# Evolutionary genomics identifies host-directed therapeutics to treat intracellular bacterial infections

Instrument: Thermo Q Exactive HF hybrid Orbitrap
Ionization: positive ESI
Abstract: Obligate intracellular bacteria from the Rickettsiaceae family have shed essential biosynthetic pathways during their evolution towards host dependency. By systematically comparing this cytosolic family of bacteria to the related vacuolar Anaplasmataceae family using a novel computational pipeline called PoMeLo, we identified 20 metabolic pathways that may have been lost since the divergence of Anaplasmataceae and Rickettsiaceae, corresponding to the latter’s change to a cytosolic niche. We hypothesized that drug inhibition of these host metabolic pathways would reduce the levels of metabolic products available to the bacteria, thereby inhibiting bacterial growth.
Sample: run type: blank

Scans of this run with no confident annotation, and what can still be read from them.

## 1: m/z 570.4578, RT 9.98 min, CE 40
89.0608   1.000 (C4H9O2+), 133.0861   0.639 (C6H13O3+), 371.2304   0.532 (C16H35O9+), 301.7991   0.321, 383.9610   0.263, 157.9490   0.224,
212.9342   0.222, 361.8170   0.222, 53.0339   0.219
Assignment: C29H64NO9+; most likely C29H60O9 as [M+NH4]+. No structure assigned. Class: Organooxygen compounds. A better scan would help confirm this.
Possible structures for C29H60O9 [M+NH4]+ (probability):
  CCCCCCCCCCCC(C)OCCOCCOCCOCCOCCOCCOCCOCCO (23%)
  CCCCCCCCCCCCCOCCOCCOCCOCCOCCOCCOCCOCCO (13%)
  CCCCCCCCCCC(CC)OCCOCCOCCOCCOCCOCCOCCOCCO (in silico) (3%)
  CCCCCCC(CCCCCC)OCCOCCOCCOCCOCCOCCOCCOCCO (in silico) (3%)
  none of these (58%)

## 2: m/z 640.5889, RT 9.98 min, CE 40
605.5493   1.000, 339.2904   0.979, 102.1286   0.972, 341.3065   0.872 (C21H41O3+), 81.0706   0.662 (C6H9+), 57.0709   0.656 (C4H9+),
301.7816   0.551, 67.0553   0.509 (C5H7+), 95.0865   0.463 (C7H11+), 69.0708   0.404 (C5H9+), 479.4572   0.383, 55.0554   0.362 (C4H7+)
Assignment: Ion formula C39H78NO5+; adduct and structure open. Class: Glycerolipids.

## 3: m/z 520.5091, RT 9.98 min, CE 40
264.2686   1.000, 520.5099   0.834 (C34H66NO2+ precursor), 502.5034   0.502, 280.2637   0.349, 55.0553   0.323 (C4H7+), 81.0708   0.294 (C6H9+),
79.0552   0.273 (C6H7+), 102.1285   0.253 (C6H16N+), 93.0710   0.241 (C7H9+), 67.0553   0.236 (C5H7+), 69.0709   0.234 (C5H9+), 82.0661   0.218 (C5H8N+),
83.0865   0.181 (C6H11+), 95.0863   0.167 (C7H11+)
Assignment: Ion formula C34H66NO2+; adduct and structure open.

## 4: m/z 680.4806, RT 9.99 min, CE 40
327.0796   1.000 (C18H16O4P+), 439.2054   0.980 (C26H32O4P+), 88.1129   0.955, 495.2676   0.660 (C30H40O4P+), 607.3951   0.634 (C38H56O4P+), 57.0709   0.584 (C4H9+),
383.1400   0.543, 663.4526   0.484, 551.3309   0.271 (C34H48O4P+), 301.8000   0.237, 438.7088   0.143, 251.0484   0.139 (C12H12O4P+)
Assignment: Ion formula probably C42H67NO4P+.

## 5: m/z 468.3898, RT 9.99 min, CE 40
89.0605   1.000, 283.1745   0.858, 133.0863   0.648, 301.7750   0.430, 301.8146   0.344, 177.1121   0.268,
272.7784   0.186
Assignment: Ion formula probably C24H54NO7+. A better scan would help confirm this.

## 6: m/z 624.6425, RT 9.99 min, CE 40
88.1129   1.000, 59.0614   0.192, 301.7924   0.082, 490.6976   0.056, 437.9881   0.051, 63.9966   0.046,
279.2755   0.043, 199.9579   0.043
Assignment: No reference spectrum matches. Tentative formulas, best first: C44H82N+, score 0.14. Small ions: 88.1129 C5H14N+.

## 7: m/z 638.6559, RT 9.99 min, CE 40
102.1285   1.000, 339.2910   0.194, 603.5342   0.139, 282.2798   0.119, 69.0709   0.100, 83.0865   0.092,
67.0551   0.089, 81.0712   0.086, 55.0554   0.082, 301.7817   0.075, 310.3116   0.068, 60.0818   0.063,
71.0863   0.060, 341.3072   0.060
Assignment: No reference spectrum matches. Tentative formulas, best first: C40H84N3O2+, score 0.32. Small ions: 102.1285 C6H16N+, 83.0865 C6H11+, 71.0863 C5H11+, 67.0551 C5H7+.

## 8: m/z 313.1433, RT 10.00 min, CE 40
91.0550   1.000 (C7H7+), 149.0239   0.292 (C8H5O3+), 159.0214   0.066, 301.7897   0.063, 57.0711   0.061 (C4H9+), 215.0844   0.055
Assignment: Likely Benzyl butyl phthalate, CCCCOC(=O)c1ccccc1C(=O)OCc1ccccc1 or a close isomer (C19H20O4, [M+H]+). Class: Benzene and substituted derivatives.
Possible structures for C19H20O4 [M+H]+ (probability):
  Benzyl butyl phthalate, CCCCOC(=O)c1ccccc1C(=O)OCc1ccccc1 (82%)
  none of these (18%)

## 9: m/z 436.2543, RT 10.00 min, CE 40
113.0603   1.000 (C6H9O2+), 69.0344   0.118 (C4H5O+)
Assignment: Ion formula probably C20H38NO9+.
Possible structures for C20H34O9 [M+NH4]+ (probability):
  C=C(C)C(=O)OCCOCCOCCOCCOCCOCCOC(=O)C(=C)C (28%)
  none of these (72%)

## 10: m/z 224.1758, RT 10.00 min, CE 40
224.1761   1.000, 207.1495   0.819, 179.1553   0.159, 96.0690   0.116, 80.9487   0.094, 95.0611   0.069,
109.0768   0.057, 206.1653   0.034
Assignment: Ion formula C12H22N3O+; adduct and structure open.

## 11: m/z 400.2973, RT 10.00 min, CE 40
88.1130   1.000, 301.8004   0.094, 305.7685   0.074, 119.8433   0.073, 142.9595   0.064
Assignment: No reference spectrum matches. Tentative formulas, best first: C22H43NO3P+, score 0.40. Small ions: 88.1130 C5H14N+.

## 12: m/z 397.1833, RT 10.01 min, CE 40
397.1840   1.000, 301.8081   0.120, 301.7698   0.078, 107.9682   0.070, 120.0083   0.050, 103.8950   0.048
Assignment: Ion formula C18H30NaO8+; adduct and structure open. Another ion of the same compound would help confirm this.

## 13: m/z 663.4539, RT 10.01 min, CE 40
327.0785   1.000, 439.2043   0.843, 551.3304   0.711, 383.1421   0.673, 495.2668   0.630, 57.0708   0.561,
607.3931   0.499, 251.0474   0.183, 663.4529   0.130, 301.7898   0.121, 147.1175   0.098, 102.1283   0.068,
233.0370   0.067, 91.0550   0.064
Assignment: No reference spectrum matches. Formula: undetermined. Small ions: 147.1175 C11H15+, 102.1283 C6H16N+, 91.0550 C7H7+.

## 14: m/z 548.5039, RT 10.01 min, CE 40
107.0497   1.000 (C7H7O+), 149.0599   0.495 (C9H9O2+), 301.7994   0.239, 163.1131   0.193 (C11H15O+), 167.0712   0.151 (C9H11O3+), 419.3542   0.149 (C27H47O3+),
57.0709   0.096 (C4H9+), 153.1497   0.067, 264.2697   0.063 (C18H34N+), 195.9552   0.062, 85.8684   0.059, 86.0166   0.058,
268.7380   0.053, 85.1018   0.050 (C6H13+)
Assignment: Likely Irganox 1076, CCCCCCCCCCCCCCCCCCOC(=O)CCc1cc(C(C)(C)C)c(O)c(C(C)(C)C)c1 or a close isomer (C35H62O3, [M+NH4]+). Class: Fatty Acyls.
Possible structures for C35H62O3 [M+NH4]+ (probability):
  Irganox 1076, CCCCCCCCCCCCCCCCCCOC(=O)CCc1cc(C(C)(C)C)c(O)c(C(C)(C)C)c1 (78%)
  none of these (22%)

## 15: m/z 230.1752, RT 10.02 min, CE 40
170.1180   1.000 (C9H16NO2+), 58.0661   0.188 (C3H8N+), 97.1021   0.177 (C7H13+), 125.0965   0.171 (C8H13O+), 107.0863   0.161 (C8H11+), 83.0864   0.132 (C6H11+),
55.0552   0.115 (C4H7+), 135.0811   0.096 (C9H11O+), 79.0551   0.088 (C6H7+), 142.1235   0.079 (C8H16NO+), 152.1074   0.073 (C9H14NO+), 153.0915   0.068 (C9H13O2+),
67.0554   0.060 (C5H7+), 124.1126   0.051 (C8H14N+)
Assignment: C12H24NO3+; most likely C12H23NO3 as [M+H]+. No structure assigned. Class: Fatty Acyls.

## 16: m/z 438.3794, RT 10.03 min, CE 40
239.1486   1.000, 102.1284   0.990, 89.0605   0.974, 301.8048   0.731, 133.0867   0.585, 113.0605   0.408 (C6H9O2+),
88.1130   0.215, 325.7058   0.202, 361.7316   0.193
Assignment: Ion formula probably C23H52NO6+. Class: Organooxygen compounds.

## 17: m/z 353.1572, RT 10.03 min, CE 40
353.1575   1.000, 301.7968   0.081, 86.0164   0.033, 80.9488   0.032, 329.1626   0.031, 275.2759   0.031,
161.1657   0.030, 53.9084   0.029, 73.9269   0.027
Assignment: Ion formula C16H26NaO7+; adduct and structure open. Another ion of the same compound would help confirm this.

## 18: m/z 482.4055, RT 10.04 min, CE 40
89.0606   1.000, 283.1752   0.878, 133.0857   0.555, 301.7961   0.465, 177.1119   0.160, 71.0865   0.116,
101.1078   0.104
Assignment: Ion formula probably C25H56NO7+. This spectrum alone may not be enough to confirm it.

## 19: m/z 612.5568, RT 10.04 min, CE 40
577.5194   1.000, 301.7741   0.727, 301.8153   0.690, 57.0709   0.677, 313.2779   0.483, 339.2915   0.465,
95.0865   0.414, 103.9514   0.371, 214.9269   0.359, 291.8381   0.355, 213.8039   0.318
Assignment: Ion formula C37H74NO5+; adduct and structure open.

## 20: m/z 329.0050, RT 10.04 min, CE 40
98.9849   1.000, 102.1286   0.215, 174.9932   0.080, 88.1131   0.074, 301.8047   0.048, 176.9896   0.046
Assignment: Ion formula probably C9H19Cl3O4P+. The selected precursor is its M+2 isotope peak.

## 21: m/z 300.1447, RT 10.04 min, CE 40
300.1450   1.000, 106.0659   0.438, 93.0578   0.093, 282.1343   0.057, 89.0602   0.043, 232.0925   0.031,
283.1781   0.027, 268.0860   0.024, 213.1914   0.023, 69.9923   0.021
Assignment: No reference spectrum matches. Tentative formulas, best first: C14H22NO6+, score 0.71. The first would be C14H21NO6 as [M+H]+. Assuming C14H22NO6+: peaks explained: 106.0659 C7H8N+, 89.0602 C4H9O2+, 69.9923 C2NO2+.

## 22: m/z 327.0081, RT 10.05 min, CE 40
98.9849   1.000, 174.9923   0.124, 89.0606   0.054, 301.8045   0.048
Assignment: Ion formula C9H19Cl3O4P+; adduct and structure open.

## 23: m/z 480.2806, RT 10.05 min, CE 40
113.0604   1.000 (C6H9O2+), 69.0346   0.098 (C4H5O+), 301.7876   0.072, 88.1132   0.047, 315.7005   0.040
Assignment: [M+NH4]+ of C22H38O10; best candidate, uncertain: C=C(C)C(=O)OCCOCCOCCOCCOCCOCCOCCOC(=O)C(=C)C. Class: Carboxylic acids and derivatives.
Possible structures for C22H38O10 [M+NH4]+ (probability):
  C=C(C)C(=O)OCCOCCOCCOCCOCCOCCOCCOC(=O)C(=C)C (54%)
  none of these (46%)

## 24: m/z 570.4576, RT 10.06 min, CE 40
89.0607   1.000 (C4H9O2+), 301.7885   0.659, 371.2289   0.601 (C16H35O9+), 133.0869   0.593 (C6H13O3+), 102.1288   0.260, 472.0324   0.194,
161.8555   0.172, 65.9576   0.164, 178.1972   0.151
Assignment: Ion formula probably C29H64NO9+.

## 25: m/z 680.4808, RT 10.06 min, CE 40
327.0786   1.000, 439.2049   0.965 (C26H32O4P+), 88.1128   0.927, 495.2682   0.772 (C30H40O4P+), 607.3945   0.612 (C38H56O4P+), 383.1411   0.586,
57.0709   0.528 (C4H9+), 663.4533   0.520, 301.7872   0.502, 251.0468   0.241, 551.3282   0.226, 102.1287   0.210,
495.1457   0.134, 108.9269   0.130
Assignment: Ion formula probably C42H67NO4P+.

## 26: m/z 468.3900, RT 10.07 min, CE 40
89.0604   1.000, 283.1759   0.908 (C12H27O7+), 133.0867   0.439, 81.9089   0.217, 441.3951   0.216, 301.7788   0.207,
403.1921   0.200, 163.9491   0.199, 96.1112   0.198, 52.0494   0.188
Assignment: Ion formula probably C24H54NO7+. This spectrum alone may not be enough to confirm it.

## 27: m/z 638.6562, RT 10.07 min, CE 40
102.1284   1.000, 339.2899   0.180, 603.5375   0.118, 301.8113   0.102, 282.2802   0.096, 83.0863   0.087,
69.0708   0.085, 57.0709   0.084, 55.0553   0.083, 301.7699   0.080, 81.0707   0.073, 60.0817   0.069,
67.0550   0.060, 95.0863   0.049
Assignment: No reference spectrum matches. Tentative formulas, best first: C40H84N3O2+, score 0.24. Small ions: 102.1284 C6H16N+, 83.0863 C6H11+, 81.0707 C6H9+, 67.0550 C5H7+.

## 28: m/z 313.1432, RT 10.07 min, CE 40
91.0550   1.000 (C7H7+), 149.0238   0.329 (C8H5O3+), 57.0708   0.075 (C4H9+), 159.0215   0.062, 215.0825   0.058
Assignment: Likely Benzyl butyl phthalate, CCCCOC(=O)c1ccccc1C(=O)OCc1ccccc1 or a close isomer (C19H20O4, [M+H]+). Class: Benzene and substituted derivatives.
Possible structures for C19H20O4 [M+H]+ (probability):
  Benzyl butyl phthalate, CCCCOC(=O)c1ccccc1C(=O)OCc1ccccc1 (82%)
  none of these (18%)

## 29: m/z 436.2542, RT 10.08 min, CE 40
113.0603   1.000 (C6H9O2+), 69.0343   0.117 (C4H5O+)
Assignment: [M+NH4]+ of C20H34O9; best candidate, uncertain: C=C(C)C(=O)OCCOCCOCCOCCOCCOCCOC(=O)C(=C)C. Class: Carboxylic acids and derivatives.
Possible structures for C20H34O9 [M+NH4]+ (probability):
  C=C(C)C(=O)OCCOCCOCCOCCOCCOCCOC(=O)C(=C)C (68%)
  none of these (32%)
